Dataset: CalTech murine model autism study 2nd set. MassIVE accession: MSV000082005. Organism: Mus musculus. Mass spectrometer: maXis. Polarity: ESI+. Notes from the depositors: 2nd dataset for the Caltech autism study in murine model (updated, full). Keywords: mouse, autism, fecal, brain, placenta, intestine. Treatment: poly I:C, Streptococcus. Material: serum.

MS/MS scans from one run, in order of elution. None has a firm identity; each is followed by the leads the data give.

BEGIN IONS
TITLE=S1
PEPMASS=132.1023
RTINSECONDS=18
86.0965 87 C5H12N+ (CH2O2 lost)
87.0974 4
90.0573 8
132.1018 100 precursor
END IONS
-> Tentatively Leucine, CC(C)CC(N)C(=O)O or a related isomer (C6H13NO2, [M+H]+). Confidence 0.55.
Ranked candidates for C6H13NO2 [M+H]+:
- Leucine, CC(C)CC(N)C(=O)O 0.55
- Isoleucine, CCC(C)C(N)C(=O)O 0.06
- not listed 0.39

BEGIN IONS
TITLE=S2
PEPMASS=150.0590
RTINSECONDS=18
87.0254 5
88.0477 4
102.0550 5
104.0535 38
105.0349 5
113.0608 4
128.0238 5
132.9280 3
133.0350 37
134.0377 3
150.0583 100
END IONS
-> Ion formula C5H12NO2S+; adduct and structure open. A better scan would help confirm this.

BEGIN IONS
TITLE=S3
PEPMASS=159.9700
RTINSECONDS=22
97.9705 21 C3NOS+ (CH2O3 lost)
100.9336 8
103.0377 5
113.9654 48 C3NO2S+ (CH2O2 lost)
118.0849 4
118.9460 6
131.9740 5 C3H2NO3S+ (CO lost)
132.9635 5
135.9420 8
141.9372 5
141.9611 22
159.9709 100 precursor
END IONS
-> Best ion formula, uncertain: C4H2NO4S+. A better scan would help confirm this. Confidence 0.75.
